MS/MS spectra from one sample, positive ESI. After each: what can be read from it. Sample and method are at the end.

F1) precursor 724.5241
major (> 25 %): 361.3334 [C24H43NO+•]; 364.2858 [C22H38NO3+]
minor (≤ 25 %): 583.5389; 706.6183
Annotation?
Probably PE 36:3, C41H76NO8P, as [M+H-H2O]+. This scan alone may not settle the call. Elutes at 3352 s.

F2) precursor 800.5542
major (> 25 %): 120.9660; 164.0083 [C2H8NNaO4P+]; 184.0732; 489.2375 [C25H39NaO6P+]; 659.5372; 757.5134 [C43H75NaO7P+ (C2H5N lost)]
minor (≤ 25 %): 145.9978 [C2H6NNaO3P+]; 185.0769; 307.2994 [C21H39O+]; 414.2746 [C20H42NNaO4P+]; 445.2688 [C21H43NaO6P+]; 637.5557 [C43H73O3+ (C2H7NNaO4P lost)]; 677.5478; 800.5549 [precursor]
What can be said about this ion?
Ion formula probably C45H80NNaO7P+. Likely class: Glycerophospholipids. Elutes at 3507 s.

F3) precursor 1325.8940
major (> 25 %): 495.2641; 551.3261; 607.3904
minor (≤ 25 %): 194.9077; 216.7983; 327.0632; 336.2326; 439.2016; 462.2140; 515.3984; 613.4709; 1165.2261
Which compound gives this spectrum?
The ion is C84H127O8P2+. Another ion of the same compound would help confirm this. Much of the strong signal is not assigned to this ion. Elutes at 3532 s.

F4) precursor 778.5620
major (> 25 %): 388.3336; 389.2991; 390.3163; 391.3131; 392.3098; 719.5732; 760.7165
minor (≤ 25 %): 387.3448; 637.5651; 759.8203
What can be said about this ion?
The ion is C45H79NO7P+. Likely class: Glycerophospholipids. What was isolated is the M+2 isotope of that ion. Elutes at 3358 s.

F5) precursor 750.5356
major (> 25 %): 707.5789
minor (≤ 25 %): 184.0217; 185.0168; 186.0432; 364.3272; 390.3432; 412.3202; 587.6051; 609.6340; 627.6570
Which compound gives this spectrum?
Ion formula probably C41H78NNaO7P+. This scan alone may not settle the call. Much of the strong signal is not assigned to this ion. Elutes at 3475 s.

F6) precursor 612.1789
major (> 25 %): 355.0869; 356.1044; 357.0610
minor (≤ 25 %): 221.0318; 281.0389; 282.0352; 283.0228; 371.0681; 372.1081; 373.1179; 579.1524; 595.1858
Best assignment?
Reads as siloxane background ion. This scan alone may not settle the call. Elutes at 3518 s.

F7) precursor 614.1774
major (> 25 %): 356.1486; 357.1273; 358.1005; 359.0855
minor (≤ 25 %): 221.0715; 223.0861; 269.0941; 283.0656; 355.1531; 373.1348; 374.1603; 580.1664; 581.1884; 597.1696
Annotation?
Formula candidates: C29H32N3O10S+ (score 0.09, explains 87%). Elutes at 3520 s.

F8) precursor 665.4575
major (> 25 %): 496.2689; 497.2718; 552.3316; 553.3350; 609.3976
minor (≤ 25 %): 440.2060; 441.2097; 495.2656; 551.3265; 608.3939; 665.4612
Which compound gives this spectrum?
The ion is C42H64O4P+. What was isolated is the M+2 isotope of that ion. Elutes at 3524 s.

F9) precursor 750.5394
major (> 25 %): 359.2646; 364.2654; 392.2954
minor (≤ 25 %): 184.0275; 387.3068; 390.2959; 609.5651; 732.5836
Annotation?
Ion formula probably C43H77NO7P+. Elutes at 3392 s.

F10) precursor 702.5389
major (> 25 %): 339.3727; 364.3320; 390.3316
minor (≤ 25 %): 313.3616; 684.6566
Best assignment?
The ion is C39H77NO7P+. Likely class: Glycerophospholipids. This scan alone may not settle the call. Elutes at 3445 s.

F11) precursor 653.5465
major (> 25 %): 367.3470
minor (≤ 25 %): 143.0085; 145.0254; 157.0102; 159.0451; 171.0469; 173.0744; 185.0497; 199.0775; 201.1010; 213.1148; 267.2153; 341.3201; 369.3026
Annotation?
The ion is C43H73O4+. This scan alone may not settle the call. Much of the strong signal is not assigned to this ion. Elutes at 3416 s.

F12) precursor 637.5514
major (> 25 %): 95.0852 [C7H11+]; 121.1010 [C9H13+]; 307.2993 [C21H39O+]; 637.5552 [precursor]
minor (≤ 25 %): 91.0539 [C7H7+]; 93.0695 [C7H9+]; 97.0645 [C6H9O+]; 97.1008 [C7H13+]; 107.0853 [C8H11+]; 109.1009 [C8H13+]; 131.0854 [C10H11+]; 135.1167 [C10H15+]; 149.1324 [C11H17+]; 581.2420
Annotation?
Ion formula probably C43H73O3+. Elutes at 3504 s.

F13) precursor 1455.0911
major (> 25 %): 184.0733 [C5H15NO4P+]; 339.2893 [C21H39O3+]
minor (≤ 25 %): 95.0850 [C7H11+]; 109.1013 [C8H13+]; 292.2993 [C20H38N+]; 361.2716; 362.2736; 364.2627; 389.3023; 390.2782; 392.2986; 613.5585; 623.5542; 1213.0703
What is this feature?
Ion formula probably C79H158NO17P2+. Elutes at 3470 s.

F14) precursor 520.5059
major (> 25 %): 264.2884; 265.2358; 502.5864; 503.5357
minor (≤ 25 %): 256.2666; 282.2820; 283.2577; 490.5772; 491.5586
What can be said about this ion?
The ion is C34H66NO2+. This scan alone may not settle the call. Much of the strong signal is not assigned to this ion. Elutes at 3352 s.

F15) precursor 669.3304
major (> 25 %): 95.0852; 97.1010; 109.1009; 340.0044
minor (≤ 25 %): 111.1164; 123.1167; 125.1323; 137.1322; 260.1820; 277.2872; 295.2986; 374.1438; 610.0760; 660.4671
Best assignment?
Low-mass fragments fit 137.1322 C10H17+, 125.1323 C9H17+, 123.1167 C9H15+, 111.1164 C8H15+, 109.1009 C8H13+, 97.1010 C7H13+, 95.0852 C7H11+. Elutes at 3388 s.

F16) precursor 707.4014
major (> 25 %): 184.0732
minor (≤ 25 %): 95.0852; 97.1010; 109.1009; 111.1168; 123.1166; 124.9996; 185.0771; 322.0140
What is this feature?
Low-mass fragments fit 109.1009 C8H13+, 97.1010 C7H13+, 95.0852 C7H11+. Elutes at 3504 s.

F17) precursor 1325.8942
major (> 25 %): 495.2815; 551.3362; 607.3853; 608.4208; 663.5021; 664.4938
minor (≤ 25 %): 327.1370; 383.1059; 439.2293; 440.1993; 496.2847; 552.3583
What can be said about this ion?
Ion formula probably C84H127O8P2+. Another ion of the same compound would help confirm this. Much of the strong signal is not assigned to this ion. Elutes at 3531 s.

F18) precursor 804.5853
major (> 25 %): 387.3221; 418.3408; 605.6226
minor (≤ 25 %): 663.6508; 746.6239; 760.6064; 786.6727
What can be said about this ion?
The ion is C47H83NO7P+. This scan alone may not settle the call. Elutes at 3516 s.

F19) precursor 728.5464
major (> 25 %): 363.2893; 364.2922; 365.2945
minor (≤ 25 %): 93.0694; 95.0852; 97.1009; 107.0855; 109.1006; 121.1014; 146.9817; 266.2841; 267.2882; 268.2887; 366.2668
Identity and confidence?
Low-mass fragments fit 121.1014 C9H13+, 109.1006 C8H13+, 97.1009 C7H13+, 95.0852 C7H11+, 93.0694 C7H9+. Elutes at 3389 s.

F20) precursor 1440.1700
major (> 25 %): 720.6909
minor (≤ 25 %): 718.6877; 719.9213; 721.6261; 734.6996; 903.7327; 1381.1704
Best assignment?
The ion is C80H165N2O14P2+. Another ion of the same compound would help confirm this. Much of the strong signal is not assigned to this ion. Elutes at 3428 s.

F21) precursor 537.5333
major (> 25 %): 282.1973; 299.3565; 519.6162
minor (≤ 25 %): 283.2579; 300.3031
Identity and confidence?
The ion is C34H69N2O2+. This scan alone may not settle the call. Elutes at 3438 s.

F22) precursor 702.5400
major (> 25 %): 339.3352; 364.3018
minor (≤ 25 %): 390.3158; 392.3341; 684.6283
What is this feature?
Ion formula probably C39H77NO7P+. This scan alone may not settle the call. Elutes at 3508 s.

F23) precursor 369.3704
major (> 25 %): 103.0752 [C5H11O2+]; 369.3725 [precursor]
minor (≤ 25 %): 95.0853 [C7H11+]; 97.1010 [C7H13+]; 117.0910 [C6H13O2+]; 121.1012 [C9H13+]; 125.0960 [C8H13O+]; 135.1168 [C10H15+]; 139.1118 [C9H15O+]; 149.1325 [C11H17+]; 153.1275 [C10H17O+]; 163.1482 [C12H19+]; 201.1849 [C12H25O2+ (C12H24 lost)]; 229.2162 [C14H29O2+ (C10H20 lost)]
Annotation?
Ion formula probably C24H49O2+. Likely class: Fatty Acyls. Elutes at 3478 s.

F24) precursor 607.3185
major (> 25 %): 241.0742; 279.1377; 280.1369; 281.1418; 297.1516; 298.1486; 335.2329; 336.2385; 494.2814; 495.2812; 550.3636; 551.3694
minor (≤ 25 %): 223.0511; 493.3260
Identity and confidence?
Ion formula probably C33H51O6P2+. What was isolated is the M+2 isotope of that ion. Elutes at 3474 s.

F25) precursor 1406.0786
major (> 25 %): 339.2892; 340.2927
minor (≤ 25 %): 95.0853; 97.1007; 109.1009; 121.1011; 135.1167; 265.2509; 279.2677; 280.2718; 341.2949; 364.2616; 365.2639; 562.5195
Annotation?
Low-mass fragments fit 121.1011 C9H13+, 95.0853 C7H11+. Elutes at 3456 s.

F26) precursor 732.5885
major (> 25 %): 184.0731 [C5H15NO4P+]
minor (≤ 25 %): 266.2839 [C18H36N+]; 292.2994 [C20H38N+]
What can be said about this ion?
Probably PC O-33:1, C41H82NO7P, as [M+H]+. Elutes at 3345 s.

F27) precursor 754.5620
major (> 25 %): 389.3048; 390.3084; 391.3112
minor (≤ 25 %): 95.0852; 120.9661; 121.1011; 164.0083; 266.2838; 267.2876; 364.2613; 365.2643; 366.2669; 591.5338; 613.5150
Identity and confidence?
Low-mass fragments fit 121.1011 C9H13+, 95.0852 C7H11+. Elutes at 3441 s.

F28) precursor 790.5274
major (> 25 %): 120.9660; 164.0083 [C2H8NNaO4P+]; 627.5343; 649.5167
minor (≤ 25 %): 184.0732; 185.0770; 186.0778; 341.3047 [C21H41O3+]; 443.2531; 463.2221 [C23H37NaO6P+]; 605.5504 [C39H73O4+ (C4H5NNaO4P lost)]; 650.5219; 667.5271; 747.4937 [C41H73NaO8P+ (C2H5N lost)]
What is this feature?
Ion C43H78NNaO8P+, likely [M+Na]+ of C43H78NO8P; structure open. Likely class: Glycerophospholipids. Elutes at 3405 s.

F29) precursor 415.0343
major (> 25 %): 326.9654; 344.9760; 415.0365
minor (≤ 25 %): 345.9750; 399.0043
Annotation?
Reads as inorganic or metal-containing ion. Elutes at 3333 s.

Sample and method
Organism: Homo sapiens
MS platform: LTQ Orbitrap Velos
Method: lipidomics, positive mode
Material: Calu-3 2B4 cells
Time: 7 hours
Treatment: MERS-CoV delta35 mutant infection
Dataset: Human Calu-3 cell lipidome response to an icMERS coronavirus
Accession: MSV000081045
